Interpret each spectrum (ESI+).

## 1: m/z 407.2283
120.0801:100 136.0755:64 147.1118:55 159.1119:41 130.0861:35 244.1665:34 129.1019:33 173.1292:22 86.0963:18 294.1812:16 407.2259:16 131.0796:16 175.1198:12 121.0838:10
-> Low-mass fragments fit 131.0796 C5H11N2O2+, 86.0963 C5H12N+. It comes off at 1.8 min.

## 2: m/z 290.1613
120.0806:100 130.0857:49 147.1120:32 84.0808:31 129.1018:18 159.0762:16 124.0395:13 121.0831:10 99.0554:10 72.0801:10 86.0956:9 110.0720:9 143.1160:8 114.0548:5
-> Low-mass fragments fit 86.0956 C5H12N+, 84.0808 C5H10N+, 72.0801 C4H10N+. It comes off at 1.8 min.

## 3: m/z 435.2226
110.0714:100[C5H8N3+] 136.0760:57 354.1409:38[C19H20N3O4+] 120.0799:33 171.1126:23[C8H15N2O2+] 70.0642:23[C4H8N+] 322.1748:23[C16H24N3O4+] 237.1333:22 169.1330:22[C9H17N2O+] 425.2112:21 209.1405:21 336.1299:20 173.1285:18[C8H17N2O2+] 267.1052:17
-> Likely formula C21H30N4O6 ([M+H]+, ion C21H31N4O6+). Likely class: Polypeptides. This scan alone may not settle the call. (p = 0.91). It comes off at 1.8 min.
Ranked candidates for C21H30N4O6 [M+H]+: CC(NC(=O)C1CCCN1C(=O)C(NC(=O)C(N)Cc1ccccc1)C(C)O)C(=O)O (in silico) 0.19; not listed 0.81

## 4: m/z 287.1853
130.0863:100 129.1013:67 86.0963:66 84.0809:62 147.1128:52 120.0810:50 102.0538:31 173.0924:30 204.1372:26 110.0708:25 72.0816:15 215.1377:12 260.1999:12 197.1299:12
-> Low-mass fragments fit 86.0963 C5H12N+, 84.0809 C5H10N+, 72.0816 C4H10N+. It comes off at 1.8 min.

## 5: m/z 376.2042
136.0755:100 120.0798:44 204.1342:41[C8H18N3O3+] 129.1011:35 173.0917:35[C7H13N2O3+] 102.0543:28[C4H8NO2+] 147.1142:27 86.0965:24[C5H12N+] 104.0529:22 130.0859:22 191.1193:21[C11H15N2O+] 207.1130:21 116.0699:20[C5H10NO2+] 110.0708:20[C5H8N3+]
-> Likely formula C16H29N3O7 ([M+H]+, ion C16H30N3O7+). This scan alone may not settle the call. (p = 0.76). It comes off at 1.8 min.

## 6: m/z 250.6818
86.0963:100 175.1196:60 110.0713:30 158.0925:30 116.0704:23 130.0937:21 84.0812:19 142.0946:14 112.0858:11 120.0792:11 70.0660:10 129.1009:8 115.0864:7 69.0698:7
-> Unassigned. It comes off at 1.9 min.

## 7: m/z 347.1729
159.0914:100[C10H11N2+] 132.0806:45[C9H10N+] 187.0867:43[C11H11N2O+] 230.1283:27[C13H16N3O+] 259.1077:25[C14H15N2O3+] 144.0814:20[C10H10N+] 99.0552:17[C4H7N2O+] 170.0597:15[C11H8NO+] 158.0846:14 185.1083:13[C12H13N2+] 130.0650:12[C9H8N+] 86.0963:11[C5H12N+] 169.0782:10 160.0953:9
-> Likely CC(N)C(=O)NC(Cc1c[nH]c2ccccc12)C(=O)NC(C)C(=O)O or a close isomer (C17H22N4O4, [M+H]+). (p = 0.77). It comes off at 1.9 min.
Ranked candidates for C17H22N4O4 [M+H]+: CC(N)C(=O)NC(Cc1c[nH]c2ccccc12)C(=O)NC(C)C(=O)O 0.77; not listed 0.23

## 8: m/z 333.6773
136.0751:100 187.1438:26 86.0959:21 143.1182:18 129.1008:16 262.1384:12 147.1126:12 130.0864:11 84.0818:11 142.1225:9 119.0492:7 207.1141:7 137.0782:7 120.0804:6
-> Low-mass fragments fit 86.0959 C5H12N+, 84.0818 C5H10N+. It comes off at 1.9 min.

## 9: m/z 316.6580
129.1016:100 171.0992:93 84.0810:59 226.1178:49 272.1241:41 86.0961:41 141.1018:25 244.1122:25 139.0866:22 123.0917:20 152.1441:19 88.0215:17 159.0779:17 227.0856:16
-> Low-mass fragments fit 86.0961 C5H12N+, 84.0810 C5H10N+. It comes off at 1.9 min.

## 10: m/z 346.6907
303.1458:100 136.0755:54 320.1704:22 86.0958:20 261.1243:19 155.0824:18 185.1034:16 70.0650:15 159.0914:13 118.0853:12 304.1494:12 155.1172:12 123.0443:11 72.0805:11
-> Low-mass fragments fit 118.0853 C5H12NO2+, 86.0958 C5H12N+, 72.0805 C4H10N+, 70.0650 C4H8N+. It comes off at 1.9 min.

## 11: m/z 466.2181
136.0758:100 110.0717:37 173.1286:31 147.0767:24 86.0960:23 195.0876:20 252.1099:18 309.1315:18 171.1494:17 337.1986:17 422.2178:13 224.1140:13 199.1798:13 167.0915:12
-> Low-mass fragments fit 86.0960 C5H12N+. It comes off at 2.0 min.

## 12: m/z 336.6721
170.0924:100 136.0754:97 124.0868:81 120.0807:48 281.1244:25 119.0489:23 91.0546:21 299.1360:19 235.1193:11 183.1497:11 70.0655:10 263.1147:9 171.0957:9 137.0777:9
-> Low-mass fragments fit 70.0655 C4H8N+. It comes off at 2.0 min.

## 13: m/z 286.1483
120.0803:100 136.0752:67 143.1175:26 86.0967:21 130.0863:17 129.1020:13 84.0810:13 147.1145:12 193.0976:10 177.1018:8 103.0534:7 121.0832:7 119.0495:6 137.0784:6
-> Low-mass fragments fit 86.0967 C5H12N+, 84.0810 C5H10N+. It comes off at 2.0 min.

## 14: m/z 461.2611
203.1028:100[C8H15N2O4+] 229.1188:89[C10H17N2O4+] 197.1288:88[C10H17N2O2+] 214.1554:70[C10H20N3O2+] 231.0974:61[C9H15N2O5+] 86.0965:51[C5H12N+] 183.1130:49[C9H15N2O2+] 196.1449:42[C10H18N3O+] 187.1441:37[C9H19N2O2+] 129.0652:24[C5H9N2O2+] 215.1400:20[C10H19N2O3+] 140.0711:19[C7H10NO2+] 185.0924:18[C8H13N2O3+] 229.1551:18[C11H21N2O3+]
-> Best ion formula, uncertain: C20H37N4O8+. (p = 0.69). It comes off at 2.0 min.
Ranked candidates for C20H36N4O8 [M+H]+: CC(C)CC(N)C(=O)NC(C(=O)NC(CCC(=O)O)C(=O)NC(C(=O)O)C(C)C)C(C)O (in silico) 0.11; CCC(C)C(N)C(=O)NC(C(=O)NC(CCC(=O)O)C(=O)NC(C(=O)O)C(C)C)C(C)O (in silico) 0.03; not listed 0.86

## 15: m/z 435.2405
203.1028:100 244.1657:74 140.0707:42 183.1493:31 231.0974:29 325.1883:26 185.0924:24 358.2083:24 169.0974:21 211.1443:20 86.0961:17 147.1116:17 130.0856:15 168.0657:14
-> Probably not a sample metabolite as such: magnesium adduct ion, MgC15H38N3O8Na+. (p = 0.59). It comes off at 2.1 min.

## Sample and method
Organism or sample type: Mus musculus
Mass spectrometer: impact
Method: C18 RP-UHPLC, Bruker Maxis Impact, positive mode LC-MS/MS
